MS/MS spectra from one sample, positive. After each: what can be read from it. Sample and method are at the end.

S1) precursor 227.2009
1. (79.055, 4)
2. (81.070, 12) C6H9+
3. (83.086, 12) C6H11+
4. (85.065, 8) C5H9O+
5. (88.076, 4)
6. (90.977, 4)
7. (93.070, 10) C7H9+
8. (95.086, 45) C7H11+
9. (97.065, 3)
10. (97.101, 4) C7H13+
11. (99.081, 6) C6H11O+
12. (107.086, 18) C8H11+
13. (109.101, 44) C8H13+
14. (111.081, 4)
15. (111.117, 4)
16. (113.096, 3)
17. (116.107, 7)
18. (121.101, 30) C9H13+
19. (123.117, 19) C9H15+
20. (125.096, 4)
21. (127.112, 4)
22. (135.117, 28)
23. (139.076, 5)
24. (139.112, 4)
25. (149.133, 29) C11H17+
26. (151.148, 35) C11H19+
27. (153.091, 3)
28. (153.128, 7) C10H17O+
29. (163.149, 2)
30. (167.144, 3)
31. (177.128, 2)
32. (186.186, 100)
33. (191.180, 30) C14H23+
34. (209.097, 2)
35. (209.154, 3)
36. (227.201, 5) precursor
-> Likely formula C14H26O2 ([M+H]+, ion C14H27O2+). It comes off at 586 s.

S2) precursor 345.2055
1. (81.070, 9) C6H9+
2. (95.086, 7) C7H11+
3. (105.070, 8) C8H9+
4. (107.086, 8) C8H11+
5. (109.065, 7) C7H9O+
6. (109.101, 9) C8H13+
7. (119.086, 10) C9H11+
8. (121.101, 7) C9H13+
9. (123.081, 8) C8H11O+
10. (133.101, 7) C10H13+
11. (145.102, 8) C11H13+
12. (157.102, 10) C12H13+
13. (171.117, 9) C13H15+
14. (183.117, 8) C14H15+
15. (185.097, 8) C13H13O+
16. (211.113, 11) C15H15O+
17. (211.148, 9) C16H19+
18. (215.108, 8) C14H15O2+
19. (225.128, 11) C16H17O+
20. (227.107, 7) C15H15O2+
21. (243.139, 7) C16H19O2+
22. (253.123, 10)
23. (267.138, 7) C18H19O2+
24. (271.134, 7) C17H19O3+
25. (271.170, 7) C18H23O2+
26. (285.149, 14) C18H21O3+
27. (285.185, 11) C19H25O2+
28. (299.164, 8) C19H23O3+
29. (299.201, 11) C20H27O2+
30. (300.196, 8)
31. (313.144, 12)
32. (313.181, 10) C20H25O3+
33. (327.159, 17)
34. (327.196, 13) C21H27O3+
35. (328.192, 11)
36. (345.206, 100) precursor
-> Ion formula C21H29O4+; adduct and structure open. This scan alone may not settle the call. It comes off at 570 s.

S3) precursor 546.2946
1. (81.070, 8) C6H9+
2. (83.086, 4)
3. (85.101, 8) C6H13+
4. (95.086, 16) C7H11+
5. (97.101, 5) C7H13+
6. (109.101, 11) C8H13+
7. (111.117, 5) C8H15+
8. (123.117, 6) C9H15+
9. (137.133, 3)
10. (191.001, 3)
11. (211.206, 29) C14H27O+
12. (229.216, 6) C14H29O2+
13. (285.243, 100) C17H33O3+
14. (303.254, 15) C17H35O4+
-> A weak lead: SQMG 14:0, C23H44O11S, [M+NH4]+. It comes off at 586 s.

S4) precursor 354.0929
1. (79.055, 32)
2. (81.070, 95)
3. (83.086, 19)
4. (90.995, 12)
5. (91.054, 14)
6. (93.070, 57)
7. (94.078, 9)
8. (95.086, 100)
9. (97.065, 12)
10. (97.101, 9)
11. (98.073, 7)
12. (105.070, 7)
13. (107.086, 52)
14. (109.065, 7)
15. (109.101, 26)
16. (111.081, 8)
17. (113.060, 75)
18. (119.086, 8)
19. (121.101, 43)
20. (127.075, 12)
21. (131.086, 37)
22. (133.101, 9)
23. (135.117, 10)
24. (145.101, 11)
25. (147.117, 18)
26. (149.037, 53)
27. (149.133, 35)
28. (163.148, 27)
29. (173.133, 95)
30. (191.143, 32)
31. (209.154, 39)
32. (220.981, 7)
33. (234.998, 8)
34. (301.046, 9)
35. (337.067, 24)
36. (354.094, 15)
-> Neutral losses: NH3 to 337.067. Low-mass fragments fit 149.133 C11H17+, 147.117 C11H15+, 145.101 C11H13+, 135.117 C10H15+, 133.101 C10H13+, 131.086 C10H11+, 127.075 C7H11O2+, 121.101 C9H13+, 119.086 C9H11+, 113.060 C6H9O2+, 111.081 C7H11O+, 109.101 C8H13+, 109.065 C7H9O+, 107.086 C8H11+, 105.070 C8H9+, 97.101 C7H13+, 97.065 C6H9O+, 95.086 C7H11+, 93.070 C7H9+, 91.054 C7H7+, 83.086 C6H11+, 81.070 C6H9+, 79.055 C6H7+. Formula candidates: C17H21ClNO3S+, score 0.37. It comes off at 581 s.

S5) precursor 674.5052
1. (95.086, 2)
2. (99.081, 8) C6H11O+
3. (101.096, 4) C6H13O+
4. (105.070, 2)
5. (115.075, 12) C6H11O2+
6. (117.091, 100) C6H13O2+
7. (175.133, 41) C9H19O3+
8. (233.176, 15) C12H25O4+
9. (251.186, 2)
10. (291.218, 2)
11. (429.312, 2)
-> [M+NH4]+ of C33H68O12, probably PPG (11), CC(O)COC(C)COC(C)COC(C)COC(C)COC(C)COC(C)COC(C)COC(C)COC(C)COC(C)CO. Likely class: Organooxygen compounds. It comes off at 573 s.
Structure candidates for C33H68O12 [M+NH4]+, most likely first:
  PPG (11), CC(O)COC(C)COC(C)COC(C)COC(C)COC(C)COC(C)COC(C)COC(C)COC(C)COC(C)CO, p=0.70
  none of these, p=0.30

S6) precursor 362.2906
1. (79.055, 8) C6H7+
2. (81.070, 18) C6H9+
3. (85.101, 39) C6H13+
4. (93.070, 14) C7H9+
5. (95.086, 25) C7H11+
6. (97.101, 13) C7H13+
7. (99.081, 11) C6H11O+
8. (107.086, 17) C8H11+
9. (109.101, 11) C8H13+
10. (113.096, 55) C7H13O+
11. (119.086, 7) C9H11+
12. (121.101, 28) C9H13+
13. (125.096, 19) C8H13O+
14. (131.086, 7) C10H11+
15. (133.101, 7) C10H13+
16. (135.117, 10) C10H15+
17. (139.112, 29) C9H15O+
18. (141.128, 12) C9H17O+
19. (147.117, 14) C11H15+
20. (149.096, 16) C10H13O+
21. (155.107, 12) C9H15O2+
22. (161.133, 8) C12H17+
23. (165.128, 19) C11H17O+
24. (167.107, 14) C10H15O2+
25. (169.123, 8) C10H17O2+
26. (183.138, 16) C11H19O2+
27. (185.118, 23) C10H17O3+
28. (189.113, 12) C9H17O4+
29. (193.123, 10) C12H17O2+
30. (203.128, 14) C10H19O4+
31. (217.144, 16) C11H21O4+
32. (259.206, 14) C18H27O+
33. (277.217, 100) C18H29O2+
34. (291.232, 9) C19H31O2+
35. (295.227, 96) C18H31O3+
36. (309.243, 78) C19H33O3+
-> A weak lead: FA 18:1;O3 methyl ester, C19H36O5, [M+NH4]+. It comes off at 580 s.

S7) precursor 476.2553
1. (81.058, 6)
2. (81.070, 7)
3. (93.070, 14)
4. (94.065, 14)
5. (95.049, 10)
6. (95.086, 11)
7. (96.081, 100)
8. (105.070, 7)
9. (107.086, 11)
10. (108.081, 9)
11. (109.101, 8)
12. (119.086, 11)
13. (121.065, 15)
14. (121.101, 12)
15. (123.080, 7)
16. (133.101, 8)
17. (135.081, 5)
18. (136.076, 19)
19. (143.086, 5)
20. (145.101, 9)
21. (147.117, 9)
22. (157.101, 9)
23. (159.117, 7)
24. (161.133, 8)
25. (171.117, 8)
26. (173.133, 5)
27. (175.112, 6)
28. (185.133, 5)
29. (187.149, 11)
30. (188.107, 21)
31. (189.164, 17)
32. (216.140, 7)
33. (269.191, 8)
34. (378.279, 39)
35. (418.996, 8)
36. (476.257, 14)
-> Neutral losses: H3PO4 to 378.279. Low-mass fragments fit 173.133 C13H17+, 171.117 C13H15+, 161.133 C12H17+, 159.117 C12H15+, 157.101 C12H13+, 147.117 C11H15+, 145.101 C11H13+, 143.086 C11H11+, 136.076 C8H10NO+, 135.081 C9H11O+, 133.101 C10H13+, 121.101 C9H13+, 121.065 C8H9O+, 119.086 C9H11+, 109.101 C8H13+, 108.081 C7H10N+, 107.086 C8H11+, 105.070 C8H9+, 96.081 C6H10N+, 95.086 C7H11+, 95.049 C6H7O+, 94.065 C6H8N+, 93.070 C7H9+, 81.070 C6H9+. Often a marker: 136.076 (tyrosine immonium); isomers are possible. It comes off at 573 s.

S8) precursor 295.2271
1. (81.070, 9) C6H9+
2. (83.086, 15) C6H11+
3. (85.029, 79) C4H5O2+
4. (93.070, 8) C7H9+
5. (95.086, 9) C7H11+
6. (97.101, 7) C7H13+
7. (99.081, 5) C6H11O+
8. (101.024, 35) C4H5O3+
9. (107.086, 10) C8H11+
10. (109.101, 9) C8H13+
11. (119.086, 7) C9H11+
12. (121.101, 12) C9H13+
13. (123.081, 5) C8H11O+
14. (125.096, 8) C8H13O+
15. (133.101, 18) C10H13+
16. (135.117, 5) C10H15+
17. (137.060, 7) C8H9O2+
18. (137.096, 6) C9H13O+
19. (139.112, 23) C9H15O+
20. (147.117, 6) C11H15+
21. (151.112, 6) C10H15O+
22. (157.102, 5) C12H13+
23. (161.096, 12) C11H13O+
24. (165.055, 10)
25. (175.112, 39)
26. (179.107, 9) C11H15O2+
27. (189.112, 6)
28. (193.123, 32) C12H17O2+
29. (195.175, 5) C13H23O+
30. (203.107, 16)
31. (221.118, 100)
32. (239.128, 19)
33. (263.067, 6)
34. (277.181, 6)
35. (277.217, 15) C18H29O2+
36. (295.227, 12) precursor
-> Ion formula C18H31O3+; adduct and structure open. This scan alone may not settle the call. It comes off at 579 s.

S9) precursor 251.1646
1. (95.049, 3)
2. (95.085, 2)
3. (107.086, 3)
4. (109.101, 3)
5. (121.101, 2)
6. (123.117, 2)
7. (131.086, 2)
8. (135.117, 2)
9. (139.039, 17) C7H7O3+
10. (145.101, 2)
11. (159.117, 2)
12. (163.112, 2)
13. (173.133, 2)
14. (177.091, 3)
15. (191.107, 8) C12H15O2+
16. (191.143, 3)
17. (195.102, 88) C11H15O3+
18. (219.138, 4) C14H19O2+
19. (233.154, 5) C15H21O2+
20. (251.164, 100) precursor
-> [M+H]+ of C15H22O3; best candidate, uncertain: 3,5-Di-Tert-Butyl-4-Hydroxybenzoic Acid, CC(C)(C)c1cc(C(=O)O)cc(C(C)(C)C)c1O. Likely class: Benzene and substituted derivatives. It comes off at 585 s.
Structure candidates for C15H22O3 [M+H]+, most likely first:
  3,5-Di-Tert-Butyl-4-Hydroxybenzoic Acid, CC(C)(C)c1cc(C(=O)O)cc(C(C)(C)C)c1O, p=0.54
  none of these, p=0.46

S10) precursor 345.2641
1. (79.055, 14) C6H7+
2. (81.070, 29) C6H9+
3. (83.086, 14) C6H11+
4. (85.101, 53) C6H13+
5. (93.070, 25) C7H9+
6. (95.086, 39) C7H11+
7. (97.101, 21) C7H13+
8. (99.081, 15) C6H11O+
9. (105.070, 10) C8H9+
10. (107.086, 27) C8H11+
11. (109.101, 17) C8H13+
12. (113.096, 70) C7H13O+
13. (119.086, 12) C9H11+
14. (121.101, 46) C9H13+
15. (125.096, 24) C8H13O+
16. (131.086, 13) C10H11+
17. (133.101, 13) C10H13+
18. (135.117, 12) C10H15+
19. (139.112, 46) C9H15O+
20. (141.128, 20) C9H17O+
21. (147.117, 19) C11H15+
22. (149.096, 25) C10H13O+
23. (155.107, 16) C9H15O2+
24. (161.133, 11) C12H17+
25. (165.128, 25) C11H17O+
26. (167.107, 16) C10H15O2+
27. (183.138, 21) C11H19O2+
28. (185.118, 24) C10H17O3+
29. (189.112, 12) C9H17O4+
30. (193.123, 12)
31. (203.128, 11) C10H19O4+
32. (217.143, 13) C11H21O4+
33. (259.206, 14) C18H27O+
34. (277.217, 100) C18H29O2+
35. (295.227, 60) C18H31O3+
36. (309.243, 35) C19H33O3+
-> A weak lead: FA 18:1;O3 methyl ester, C19H36O5, [M+H]+. It comes off at 579 s.

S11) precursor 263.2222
1. (89.060, 100)
2. (105.070, 3)
3. (107.070, 6) C4H11O3+
4. (107.086, 3)
5. (119.086, 4) C9H11+
6. (121.101, 3)
7. (131.086, 3)
8. (133.086, 18)
9. (133.101, 4) C10H13+
10. (135.081, 3)
11. (143.086, 3)
12. (145.102, 4)
13. (147.081, 3)
14. (147.117, 3)
15. (151.097, 27) C6H15O4+
16. (154.069, 3)
17. (157.102, 4)
18. (159.117, 3)
19. (161.097, 4)
20. (161.133, 3)
21. (163.112, 3)
22. (171.117, 3)
23. (175.112, 4)
24. (185.132, 3)
25. (187.112, 3)
26. (189.091, 4)
27. (189.127, 4)
28. (199.149, 3)
29. (203.107, 11)
30. (203.143, 5)
31. (217.123, 3)
32. (217.158, 3)
33. (231.103, 6)
34. (231.138, 3)
35. (245.117, 4)
36. (245.154, 7)
-> [M+H]+ of C14H30O4; a weak lead is 2-[2-(2-octoxyethoxy)ethoxy]ethanol, CCCCCCCCOCCOCCOCCO or something close to it. Likely class: Organooxygen compounds. It comes off at 575 s.
Structure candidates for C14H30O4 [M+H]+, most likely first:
  2-[2-(2-octoxyethoxy)ethoxy]ethanol, CCCCCCCCOCCOCCOCCO, p=0.20
  none of these, p=0.80

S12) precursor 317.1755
1. (81.070, 23) C6H9+
2. (95.086, 24) C7H11+
3. (107.086, 25) C8H11+
4. (109.102, 23) C8H13+
5. (119.086, 18) C9H11+
6. (121.102, 26) C9H13+
7. (133.102, 24) C10H13+
8. (135.081, 18) C9H11O+
9. (145.101, 23) C11H13+
10. (147.117, 16) C11H15+
11. (157.102, 21) C12H13+
12. (159.117, 20) C12H15+
13. (169.102, 17) C13H13+
14. (171.117, 18) C13H15+
15. (173.133, 18) C13H17+
16. (183.117, 21) C14H15+
17. (185.133, 16) C14H17+
18. (197.133, 27) C15H17+
19. (201.128, 19) C14H17O+
20. (211.112, 19) C15H15O+
21. (211.148, 25) C16H19+
22. (215.108, 19) C14H15O2+
23. (215.144, 18) C15H19O+
24. (225.128, 17) C16H17O+
25. (225.165, 16) C17H21+
26. (229.159, 48) C16H21O+
27. (239.143, 21) C17H19O+
28. (243.139, 27) C16H19O2+
29. (257.116, 17)
30. (257.154, 31) C17H21O2+
31. (271.170, 32) C18H23O2+
32. (271.207, 17)
33. (285.149, 20) C18H21O3+
34. (299.164, 38) C19H23O3+
35. (299.201, 55)
36. (317.175, 100) precursor
-> Likely formula C19H24O4 ([M+H]+, ion C19H25O4+). It comes off at 588 s.

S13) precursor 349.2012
1. (83.049, 20) C5H7O+
2. (93.070, 20) C7H9+
3. (95.086, 20) C7H11+
4. (107.086, 41) C8H11+
5. (109.065, 20) C7H9O+
6. (109.101, 25) C8H13+
7. (119.086, 21) C9H11+
8. (121.101, 24) C9H13+
9. (125.096, 21) C8H13O+
10. (131.086, 21) C10H11+
11. (133.102, 25) C10H13+
12. (145.101, 21) C11H13+
13. (149.096, 34) C10H13O+
14. (157.101, 23) C12H13+
15. (159.117, 24) C12H15+
16. (161.096, 18) C11H13O+
17. (171.117, 27) C13H15+
18. (183.117, 18) C14H15+
19. (197.133, 19) C15H17+
20. (201.128, 27) C14H17O+
21. (211.113, 22)
22. (211.149, 21) C16H19+
23. (229.123, 26) C15H17O2+
24. (253.139, 40)
25. (257.154, 27) C17H21O2+
26. (271.135, 24)
27. (271.169, 39) C18H23O2+
28. (285.185, 23) C19H25O2+
29. (289.180, 22) C18H25O3+
30. (299.165, 28) C19H23O3+
31. (303.196, 29) C19H27O3+
32. (311.183, 64)
33. (313.180, 27) C20H25O3+
34. (317.176, 38) C19H25O4+
35. (331.191, 50) C20H27O4+
36. (349.200, 100) precursor
-> Ion formula C20H29O5+; adduct and structure open. It comes off at 574 s.

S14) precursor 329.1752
1. (81.070, 10) C6H9+
2. (83.049, 14) C5H7O+
3. (93.070, 9) C7H9+
4. (95.086, 16) C7H11+
5. (98.985, 9)
6. (105.070, 10) C8H9+
7. (107.086, 13) C8H11+
8. (109.101, 13) C8H13+
9. (119.086, 12) C9H11+
10. (125.096, 9) C8H13O+
11. (133.101, 10) C10H13+
12. (135.081, 10) C9H11O+
13. (145.102, 10) C11H13+
14. (157.102, 11) C12H13+
15. (159.117, 11) C12H15+
16. (171.117, 9) C13H15+
17. (173.096, 10) C12H13O+
18. (181.102, 9) C14H13+
19. (187.113, 9) C13H15O+
20. (195.118, 12) C15H15+
21. (197.133, 12) C15H17+
22. (199.112, 9) C14H15O+
23. (209.134, 15) C16H17+
24. (223.149, 11) C17H19+
25. (237.129, 14) C17H17O+
26. (251.144, 14) C18H19O+
27. (255.139, 16) C17H19O2+
28. (268.264, 29)
29. (269.119, 10) C17H17O3+
30. (269.154, 21) C18H21O2+
31. (279.138, 9) C19H19O2+
32. (283.170, 23) C19H23O2+
33. (297.149, 10) C19H21O3+
34. (311.165, 23) C20H23O3+
35. (311.204, 12)
36. (329.174, 100) precursor
-> Ion formula C20H25O4+; adduct and structure open. It comes off at 589 s.

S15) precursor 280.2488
1. (89.060, 100)
2. (95.086, 2)
3. (107.070, 6) C4H11O3+
4. (113.133, 2)
5. (133.086, 31)
6. (151.097, 62) C6H15O4+
7. (201.185, 4) C12H25O2+
8. (219.058, 4)
9. (220.061, 8)
10. (220.141, 3)
11. (263.222, 35) C14H31O4+
-> [M+NH4]+ of C14H30O4; a weak lead is 2-[2-(2-octoxyethoxy)ethoxy]ethanol, CCCCCCCCOCCOCCOCCO or something close to it. It comes off at 576 s.
Structure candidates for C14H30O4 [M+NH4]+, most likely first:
  2-[2-(2-octoxyethoxy)ethoxy]ethanol, CCCCCCCCOCCOCCOCCO, p=0.43
  none of these, p=0.57

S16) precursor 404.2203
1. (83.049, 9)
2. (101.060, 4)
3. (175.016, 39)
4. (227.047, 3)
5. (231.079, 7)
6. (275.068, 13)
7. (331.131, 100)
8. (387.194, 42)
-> Reads as metal adduct ion. It comes off at 575 s.

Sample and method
Source given for the study: environmental samples
Mass spectrometer: Q Exactive
Method: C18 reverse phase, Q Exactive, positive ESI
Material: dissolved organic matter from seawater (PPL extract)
Extract: solid phase extraction (PPL), methanol
Project: Lab ETNP 2017 and 2018
Accession: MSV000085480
